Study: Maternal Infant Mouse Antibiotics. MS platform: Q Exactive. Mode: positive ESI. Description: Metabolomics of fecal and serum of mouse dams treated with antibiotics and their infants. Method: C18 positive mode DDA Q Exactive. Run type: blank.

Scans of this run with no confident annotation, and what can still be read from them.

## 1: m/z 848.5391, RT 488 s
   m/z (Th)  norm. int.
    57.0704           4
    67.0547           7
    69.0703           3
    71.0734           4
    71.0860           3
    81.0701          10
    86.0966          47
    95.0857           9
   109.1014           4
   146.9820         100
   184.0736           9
Low-mass fragments fit 95.0857 C7H11+, 86.0966 C5H12N+, 81.0701 C6H9+, 67.0547 C5H7+.

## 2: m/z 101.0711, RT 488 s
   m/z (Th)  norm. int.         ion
    58.0657           4    C3H8N+
    59.0609         100   C2H7N2+
    60.0449           7   C2H6NO+
   101.0711           6 precursor
Ion C4H9N2O+, likely [M+H]+ of C4H8N2O; structure open. Likely class: Carboxylic acids and derivatives. (p = 0.82).
Chance of each structure for C4H8N2O [M+H]+: N-(1-aminoethylidene)acetamide, CC(=O)N=C(C)N 0.15 | N-(methyliminomethyl)acetamide, CN=CNC(C)=O 0.05 | not listed 0.80

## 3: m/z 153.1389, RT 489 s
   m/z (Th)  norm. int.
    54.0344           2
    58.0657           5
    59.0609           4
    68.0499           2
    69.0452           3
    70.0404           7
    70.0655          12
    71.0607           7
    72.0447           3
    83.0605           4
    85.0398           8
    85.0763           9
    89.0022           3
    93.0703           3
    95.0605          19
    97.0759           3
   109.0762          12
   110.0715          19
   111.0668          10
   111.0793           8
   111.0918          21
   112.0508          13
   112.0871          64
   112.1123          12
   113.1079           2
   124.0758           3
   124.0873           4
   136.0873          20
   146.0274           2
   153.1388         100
Ion formula C9H17N2+; adduct and structure open.

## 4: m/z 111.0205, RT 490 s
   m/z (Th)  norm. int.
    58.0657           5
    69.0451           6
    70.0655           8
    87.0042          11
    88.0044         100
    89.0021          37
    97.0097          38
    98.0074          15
Unknown.

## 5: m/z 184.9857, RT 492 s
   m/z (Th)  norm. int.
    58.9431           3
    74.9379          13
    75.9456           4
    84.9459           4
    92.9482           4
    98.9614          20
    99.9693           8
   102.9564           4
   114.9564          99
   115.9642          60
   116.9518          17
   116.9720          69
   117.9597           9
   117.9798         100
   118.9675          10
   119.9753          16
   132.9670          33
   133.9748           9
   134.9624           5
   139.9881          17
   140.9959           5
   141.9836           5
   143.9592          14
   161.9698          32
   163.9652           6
Reads as inorganic or metal-containing ion. (p = 0.80)

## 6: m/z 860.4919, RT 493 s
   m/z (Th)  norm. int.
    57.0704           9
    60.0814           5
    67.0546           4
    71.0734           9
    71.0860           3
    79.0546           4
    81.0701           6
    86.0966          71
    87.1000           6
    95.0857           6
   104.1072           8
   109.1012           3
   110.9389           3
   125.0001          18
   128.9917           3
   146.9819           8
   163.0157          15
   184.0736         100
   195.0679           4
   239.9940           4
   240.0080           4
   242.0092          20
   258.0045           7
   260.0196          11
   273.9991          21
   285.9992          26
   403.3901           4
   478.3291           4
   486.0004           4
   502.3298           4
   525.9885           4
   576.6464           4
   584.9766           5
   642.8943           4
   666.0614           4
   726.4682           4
Low-mass fragments fit 104.1072 C5H14NO+, 95.0857 C7H11+, 86.0966 C5H12N+, 81.0701 C6H9+, 60.0814 C3H10N+, 57.0704 C4H9+.

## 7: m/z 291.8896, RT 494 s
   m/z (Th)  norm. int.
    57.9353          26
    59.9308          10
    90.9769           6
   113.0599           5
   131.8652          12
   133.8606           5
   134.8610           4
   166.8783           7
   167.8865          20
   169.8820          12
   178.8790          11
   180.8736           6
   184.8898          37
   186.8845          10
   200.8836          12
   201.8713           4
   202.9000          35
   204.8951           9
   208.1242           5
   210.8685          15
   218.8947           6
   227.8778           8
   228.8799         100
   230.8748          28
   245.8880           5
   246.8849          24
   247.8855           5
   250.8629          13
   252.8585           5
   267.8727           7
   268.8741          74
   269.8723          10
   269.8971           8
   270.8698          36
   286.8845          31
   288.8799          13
Reads as inorganic or metal-containing ion. (p = 0.80)

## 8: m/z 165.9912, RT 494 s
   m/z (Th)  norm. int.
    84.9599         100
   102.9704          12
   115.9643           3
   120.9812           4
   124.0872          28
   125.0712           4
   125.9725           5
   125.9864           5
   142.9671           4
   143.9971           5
Reads as inorganic or metal-containing ion. A better scan would help confirm this. (p = 0.78)

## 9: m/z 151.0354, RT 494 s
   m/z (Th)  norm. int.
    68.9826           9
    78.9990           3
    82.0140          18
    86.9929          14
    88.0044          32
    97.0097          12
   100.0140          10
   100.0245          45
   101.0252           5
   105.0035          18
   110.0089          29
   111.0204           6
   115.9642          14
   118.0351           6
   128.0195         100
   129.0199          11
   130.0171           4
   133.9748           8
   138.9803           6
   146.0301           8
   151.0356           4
Probably not a sample metabolite as such: magnesium adduct ion, MgC5H7N2O2+. A better scan would help confirm this. (p = 0.77)

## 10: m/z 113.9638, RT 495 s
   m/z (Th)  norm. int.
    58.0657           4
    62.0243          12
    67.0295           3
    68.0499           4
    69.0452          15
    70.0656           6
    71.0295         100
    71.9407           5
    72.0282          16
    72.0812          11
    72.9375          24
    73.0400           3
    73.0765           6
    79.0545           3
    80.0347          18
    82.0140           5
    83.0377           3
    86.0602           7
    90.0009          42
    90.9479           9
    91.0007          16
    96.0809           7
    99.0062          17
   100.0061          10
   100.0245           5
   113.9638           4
Unassigned.

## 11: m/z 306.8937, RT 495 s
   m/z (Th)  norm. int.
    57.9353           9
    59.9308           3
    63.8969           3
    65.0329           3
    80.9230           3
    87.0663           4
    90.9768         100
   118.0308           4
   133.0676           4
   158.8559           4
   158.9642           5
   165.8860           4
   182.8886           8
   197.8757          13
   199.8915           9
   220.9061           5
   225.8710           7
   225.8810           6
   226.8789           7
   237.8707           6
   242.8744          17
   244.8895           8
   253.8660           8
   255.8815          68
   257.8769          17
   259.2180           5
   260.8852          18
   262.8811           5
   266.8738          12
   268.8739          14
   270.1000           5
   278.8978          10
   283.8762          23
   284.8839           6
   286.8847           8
Reads as inorganic or metal-containing ion. (p = 0.80)

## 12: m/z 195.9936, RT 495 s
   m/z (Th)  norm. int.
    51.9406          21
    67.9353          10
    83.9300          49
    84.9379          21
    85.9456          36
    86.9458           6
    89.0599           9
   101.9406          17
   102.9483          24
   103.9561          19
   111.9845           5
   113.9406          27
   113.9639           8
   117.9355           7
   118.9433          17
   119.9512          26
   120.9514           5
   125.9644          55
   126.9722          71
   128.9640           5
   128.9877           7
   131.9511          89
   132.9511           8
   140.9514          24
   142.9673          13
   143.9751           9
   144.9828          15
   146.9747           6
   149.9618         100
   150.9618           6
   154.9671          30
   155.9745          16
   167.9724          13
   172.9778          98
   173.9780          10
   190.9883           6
Reads as inorganic or metal-containing ion. (p = 0.80)

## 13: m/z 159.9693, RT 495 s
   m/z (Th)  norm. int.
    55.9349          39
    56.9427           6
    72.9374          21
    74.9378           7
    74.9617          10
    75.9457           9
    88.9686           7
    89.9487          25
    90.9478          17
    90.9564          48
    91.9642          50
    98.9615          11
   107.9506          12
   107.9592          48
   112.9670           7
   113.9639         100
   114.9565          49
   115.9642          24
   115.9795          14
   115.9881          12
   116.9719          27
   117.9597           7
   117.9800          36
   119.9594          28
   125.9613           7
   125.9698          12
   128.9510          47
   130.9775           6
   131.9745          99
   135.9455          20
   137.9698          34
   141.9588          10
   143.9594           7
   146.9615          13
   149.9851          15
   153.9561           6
Reads as inorganic or metal-containing ion. (p = 0.80)

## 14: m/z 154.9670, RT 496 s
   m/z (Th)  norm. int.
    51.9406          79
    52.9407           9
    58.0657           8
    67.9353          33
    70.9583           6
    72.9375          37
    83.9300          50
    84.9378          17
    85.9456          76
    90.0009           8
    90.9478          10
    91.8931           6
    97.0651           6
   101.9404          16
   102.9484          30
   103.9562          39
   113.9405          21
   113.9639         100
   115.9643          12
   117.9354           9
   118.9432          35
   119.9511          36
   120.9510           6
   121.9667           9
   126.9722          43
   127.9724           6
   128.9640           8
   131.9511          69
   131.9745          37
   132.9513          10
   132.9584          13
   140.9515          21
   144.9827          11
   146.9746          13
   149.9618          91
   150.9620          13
Reads as inorganic or metal-containing ion. (p = 0.80)

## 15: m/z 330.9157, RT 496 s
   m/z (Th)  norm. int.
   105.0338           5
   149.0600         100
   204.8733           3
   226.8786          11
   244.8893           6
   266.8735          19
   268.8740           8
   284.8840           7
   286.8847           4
Reads as inorganic or metal-containing ion. (p = 0.80)

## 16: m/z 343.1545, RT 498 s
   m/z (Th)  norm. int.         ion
    89.0597           4
   105.0337          70    C7H5O+
   106.0370           7
   163.0756         100 C10H11O2+
   164.0784          11
   170.9574           3
   208.8828           6
   280.8685           3
Tentatively Di(propylene glycol) dibenzoate, CC(COCC(C)OC(=O)c1ccccc1)OC(=O)c1ccccc1 (C20H22O5, [M+H]+). Likely class: Benzene and substituted derivatives. A better scan would help confirm this. (p = 0.52).
Chance of each structure for C20H22O5 [M+H]+: Di(propylene glycol) dibenzoate, CC(COCC(C)OC(=O)c1ccccc1)OC(=O)c1ccccc1 0.52 | 2-(2-benzoyloxypropoxy)propyl benzoate, CC(COC(=O)c1ccccc1)OCC(C)OC(=O)c1ccccc1 0.13 | 2-(1-benzoyloxypropan-2-yloxy)propyl benzoate, CC(COC(=O)c1ccccc1)OC(C)COC(=O)c1ccccc1 0.04 | 3-(3-benzoyloxypropoxy)propyl benzoate, O=C(OCCCOCCCOC(=O)c1ccccc1)c1ccccc1 0.04 | 1-(1-benzoyloxypropoxy)propyl benzoate, CCC(OC(=O)c1ccccc1)OC(CC)OC(=O)c1ccccc1 0.04 | not listed 0.23
